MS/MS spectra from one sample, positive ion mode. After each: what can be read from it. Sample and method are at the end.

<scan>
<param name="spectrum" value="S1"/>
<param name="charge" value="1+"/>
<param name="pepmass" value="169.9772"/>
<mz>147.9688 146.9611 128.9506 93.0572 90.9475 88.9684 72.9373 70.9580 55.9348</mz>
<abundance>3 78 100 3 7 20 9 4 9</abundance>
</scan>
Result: Reads as inorganic or metal-containing ion. RT 6.5 min.

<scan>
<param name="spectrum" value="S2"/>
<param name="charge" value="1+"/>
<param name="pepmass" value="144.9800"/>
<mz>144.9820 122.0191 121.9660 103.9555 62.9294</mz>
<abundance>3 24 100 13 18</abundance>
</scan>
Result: Reads as inorganic or metal-containing ion. RT 6.5 min.

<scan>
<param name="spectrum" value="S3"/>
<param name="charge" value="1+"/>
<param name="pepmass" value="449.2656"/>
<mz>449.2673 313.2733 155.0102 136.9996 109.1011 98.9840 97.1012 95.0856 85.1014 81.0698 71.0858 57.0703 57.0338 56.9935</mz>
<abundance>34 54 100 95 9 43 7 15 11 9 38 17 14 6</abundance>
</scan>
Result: Tentative composition C22H42O7P+. Another ion of the same compound would help confirm this. RT 6.4 min.
Peak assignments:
- 449.2673 C22H42O7P+ precursor
- 313.2733 C19H37O3+
- 155.0102 C3H8O5P+
- 136.9996 C3H6O4P+
- 109.1011 C8H13+
- 98.9840 H4O4P+
- 97.1012 C7H13+
- 95.0856 C7H11+
- 85.1014 C6H13+
- 81.0698 C6H9+
- 71.0858 C5H11+
- 57.0703 C4H9+
- 57.0338 C3H5O+

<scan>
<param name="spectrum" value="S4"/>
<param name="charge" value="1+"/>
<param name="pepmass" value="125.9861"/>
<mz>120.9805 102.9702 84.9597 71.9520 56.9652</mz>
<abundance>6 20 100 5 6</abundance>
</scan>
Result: Reads as calcium adduct ion (CaC3H4NO2+). RT 6.5 min.

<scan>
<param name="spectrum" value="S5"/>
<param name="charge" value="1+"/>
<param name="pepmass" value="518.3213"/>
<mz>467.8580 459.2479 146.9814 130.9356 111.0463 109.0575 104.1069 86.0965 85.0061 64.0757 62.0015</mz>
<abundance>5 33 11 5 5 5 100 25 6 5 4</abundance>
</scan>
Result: Likely the lipid LPC 16:0 (C24H50NO7P, [M+Na]+). RT 6.2 min.
Peak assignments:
- 459.2479 C21H41NaO7P+
- 146.9814 C2H5NaO4P+
- 104.1069 C5H14NO+
- 86.0965 C5H12N+
- 62.0015 C4N+

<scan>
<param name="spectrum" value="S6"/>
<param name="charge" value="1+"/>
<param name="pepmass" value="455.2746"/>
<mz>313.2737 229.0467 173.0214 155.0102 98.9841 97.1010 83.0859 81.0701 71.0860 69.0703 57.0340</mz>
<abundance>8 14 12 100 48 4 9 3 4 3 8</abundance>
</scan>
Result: A weak lead: LPG O-15:1, C21H43O8P, [M+H]+. RT 6.3 min.
Peak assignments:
- 313.2737 C19H37O3+
- 229.0467 C6H14O7P+
- 173.0214 C3H10O6P+
- 155.0102 C3H8O5P+
- 98.9841 H4O4P+
- 97.1010 C7H13+
- 83.0859 C6H11+
- 57.0340 C3H5O+

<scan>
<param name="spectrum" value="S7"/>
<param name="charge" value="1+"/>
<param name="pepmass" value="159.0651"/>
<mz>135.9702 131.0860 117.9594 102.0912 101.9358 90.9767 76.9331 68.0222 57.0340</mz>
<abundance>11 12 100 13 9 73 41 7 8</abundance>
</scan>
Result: Reads as inorganic or metal-containing ion. RT 6.2 min.

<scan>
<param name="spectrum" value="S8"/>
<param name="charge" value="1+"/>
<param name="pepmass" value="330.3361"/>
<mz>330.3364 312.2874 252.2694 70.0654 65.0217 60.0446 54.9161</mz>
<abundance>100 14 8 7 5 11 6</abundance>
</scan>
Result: Tentative composition C20H44NO2+. RT 6.5 min.

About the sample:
Organism: Rattus
Instrument: Q Exactive
Preparation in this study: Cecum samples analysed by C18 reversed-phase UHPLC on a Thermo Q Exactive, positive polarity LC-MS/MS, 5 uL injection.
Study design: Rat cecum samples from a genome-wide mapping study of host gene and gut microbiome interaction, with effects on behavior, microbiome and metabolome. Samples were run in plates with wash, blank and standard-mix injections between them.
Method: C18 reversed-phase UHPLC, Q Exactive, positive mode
Material: cecum
Project: SEED - Rat Cecum
Keywords: SEED, CMI, rat, cecum
Accession: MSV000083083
